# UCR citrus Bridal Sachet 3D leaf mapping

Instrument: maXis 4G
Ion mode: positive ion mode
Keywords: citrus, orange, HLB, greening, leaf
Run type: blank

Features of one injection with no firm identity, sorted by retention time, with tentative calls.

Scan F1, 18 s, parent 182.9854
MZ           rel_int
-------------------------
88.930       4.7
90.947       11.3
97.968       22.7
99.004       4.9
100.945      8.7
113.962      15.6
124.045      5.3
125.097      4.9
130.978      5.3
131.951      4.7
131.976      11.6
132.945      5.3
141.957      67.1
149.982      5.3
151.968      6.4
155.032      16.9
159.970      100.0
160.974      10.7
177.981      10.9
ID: Reads as inorganic or metal-containing ion.

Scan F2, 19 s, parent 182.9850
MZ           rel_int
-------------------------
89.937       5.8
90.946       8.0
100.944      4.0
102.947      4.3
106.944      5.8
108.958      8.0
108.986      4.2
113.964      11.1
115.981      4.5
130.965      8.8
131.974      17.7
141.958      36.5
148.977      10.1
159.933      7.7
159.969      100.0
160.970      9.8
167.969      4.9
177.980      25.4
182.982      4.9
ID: Reads as inorganic or metal-containing ion.

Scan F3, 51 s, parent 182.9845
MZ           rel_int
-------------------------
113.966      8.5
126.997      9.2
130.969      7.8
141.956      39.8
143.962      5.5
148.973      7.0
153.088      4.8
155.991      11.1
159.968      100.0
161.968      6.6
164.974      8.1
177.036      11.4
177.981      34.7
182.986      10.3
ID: Reads as inorganic or metal-containing ion.

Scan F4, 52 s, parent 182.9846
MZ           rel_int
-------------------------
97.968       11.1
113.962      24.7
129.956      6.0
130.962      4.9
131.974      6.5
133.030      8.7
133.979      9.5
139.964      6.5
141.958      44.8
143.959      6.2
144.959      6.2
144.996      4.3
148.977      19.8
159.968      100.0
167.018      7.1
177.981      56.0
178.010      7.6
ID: Reads as inorganic or metal-containing ion.

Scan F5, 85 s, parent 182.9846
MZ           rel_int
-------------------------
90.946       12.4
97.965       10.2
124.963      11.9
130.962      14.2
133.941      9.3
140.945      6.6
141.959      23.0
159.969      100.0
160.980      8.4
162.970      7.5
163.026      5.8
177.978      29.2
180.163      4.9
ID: Reads as inorganic or metal-containing ion.

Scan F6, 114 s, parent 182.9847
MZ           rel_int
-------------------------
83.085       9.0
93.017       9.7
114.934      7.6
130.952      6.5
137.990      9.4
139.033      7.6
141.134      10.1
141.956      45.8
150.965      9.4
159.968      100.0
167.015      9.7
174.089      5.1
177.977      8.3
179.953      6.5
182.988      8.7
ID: Reads as inorganic or metal-containing ion.

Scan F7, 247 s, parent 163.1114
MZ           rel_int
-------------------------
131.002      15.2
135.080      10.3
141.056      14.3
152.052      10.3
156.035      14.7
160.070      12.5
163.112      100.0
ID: Best ion formula, uncertain: C11H15O+. This scan alone may not settle the call.

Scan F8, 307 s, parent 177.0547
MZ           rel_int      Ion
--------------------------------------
116.989      4.1
121.024      7.4
149.024      100.0        C8H5O3+ (C2H4 lost)
150.026      11.1
158.020      14.5
167.020      7.8
177.054      33.1         C10H9O3+ (precursor)
ID: [M+H-H2O]+ of C10H10O4; best candidate, uncertain: Monoethyl phthalate, CCOC(=O)c1ccccc1C(=O)O.
Structure candidates for C10H10O4 [M+H-H2O]+, most likely first: Monoethyl phthalate, CCOC(=O)c1ccccc1C(=O)O 0.54 | other 0.46

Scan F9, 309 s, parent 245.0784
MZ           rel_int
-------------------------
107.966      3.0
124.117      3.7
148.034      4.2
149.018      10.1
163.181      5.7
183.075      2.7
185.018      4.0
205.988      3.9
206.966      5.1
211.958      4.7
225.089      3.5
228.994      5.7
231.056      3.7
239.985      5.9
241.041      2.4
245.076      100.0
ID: Best ion formula, uncertain: C12H14NaO4+.

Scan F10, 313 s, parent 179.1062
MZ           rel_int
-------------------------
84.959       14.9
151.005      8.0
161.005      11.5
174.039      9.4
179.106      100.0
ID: Best ion formula, uncertain: C11H15O2+. This scan alone may not settle the call.

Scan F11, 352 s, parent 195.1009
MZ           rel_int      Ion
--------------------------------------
95.048       15.5         C6H7O+ (C5H8O2 lost)
105.030      6.5
105.069      6.2          C8H9+ (C3H6O3 lost)
119.012      7.1
121.025      5.3
123.074      10.2
124.041      10.2
135.052      10.5
147.030      8.1
149.010      6.5
149.029      11.8
149.061      19.5         C9H9O2+ (C2H6O lost)
151.010      10.5
157.017      7.4
158.931      6.5
162.041      5.0
167.070      100.0        C9H11O3+ (C2H4 lost)
167.987      8.1
170.958      6.5
173.005      12.7
177.010      8.1
179.058      4.6
187.955      7.7
195.100      33.1         C11H15O3+ (precursor)
ID: Likely formula C11H14O3 ([M+H]+, ion C11H15O3+).

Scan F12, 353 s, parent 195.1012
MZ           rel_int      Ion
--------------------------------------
84.964       6.0
95.042       8.6
103.004      11.7
134.965      4.3
135.043      16.7         C8H7O2+ (C3H8O lost)
147.985      5.0
149.060      28.4         C9H9O2+ (C2H6O lost)
150.986      4.8
152.114      5.7
153.959      5.5
154.036      4.5
167.069      95.2         C9H11O3+ (C2H4 lost)
167.096      6.2
168.065      6.9
177.049      4.3
177.992      5.5
178.021      6.7
186.923      6.7
193.038      5.5
195.100      100.0        C11H15O3+ (precursor)
ID: Best ion formula, uncertain: C11H15O3+.
Structure candidates for C11H14O3 [M+H]+, most likely first: ethyl 3-oxotricyclo[3.3.0.02,8]octane-1-carboxylate, CCOC(=O)C12C3CCC1C2C(=O)C3 0.06 | ethyl 3-ethyl-4-hydroxybenzoate, CCOC(=O)c1ccc(O)c(CC)c1 0.05 | CCOC(=O)C1C2C3CC(=O)C(C3)C12 0.04 | other 0.85

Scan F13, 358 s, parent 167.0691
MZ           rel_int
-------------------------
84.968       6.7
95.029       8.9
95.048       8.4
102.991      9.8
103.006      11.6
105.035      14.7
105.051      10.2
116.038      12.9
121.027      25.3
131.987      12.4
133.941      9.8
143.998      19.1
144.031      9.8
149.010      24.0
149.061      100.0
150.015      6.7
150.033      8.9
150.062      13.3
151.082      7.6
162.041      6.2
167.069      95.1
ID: Best ion formula, uncertain: C9H11O3+. This scan alone may not settle the call.

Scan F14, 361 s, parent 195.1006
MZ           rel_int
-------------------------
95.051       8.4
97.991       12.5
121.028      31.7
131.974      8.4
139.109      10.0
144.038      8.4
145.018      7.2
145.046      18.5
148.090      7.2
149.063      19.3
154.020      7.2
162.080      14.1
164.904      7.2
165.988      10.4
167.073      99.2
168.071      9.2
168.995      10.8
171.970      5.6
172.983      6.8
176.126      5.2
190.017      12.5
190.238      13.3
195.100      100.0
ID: Likely formula C11H14O3 ([M+H]+, ion C11H15O3+). Much of the strong signal is not assigned to this ion.

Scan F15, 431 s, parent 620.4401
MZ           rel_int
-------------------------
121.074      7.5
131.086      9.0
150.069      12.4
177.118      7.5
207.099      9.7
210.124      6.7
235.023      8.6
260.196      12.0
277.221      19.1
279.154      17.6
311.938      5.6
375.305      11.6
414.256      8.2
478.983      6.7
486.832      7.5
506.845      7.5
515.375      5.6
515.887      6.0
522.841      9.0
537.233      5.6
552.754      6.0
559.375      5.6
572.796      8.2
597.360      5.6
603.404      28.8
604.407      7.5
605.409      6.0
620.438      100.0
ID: Best ion formula, uncertain: C32H62NO10+. This scan alone may not settle the call.
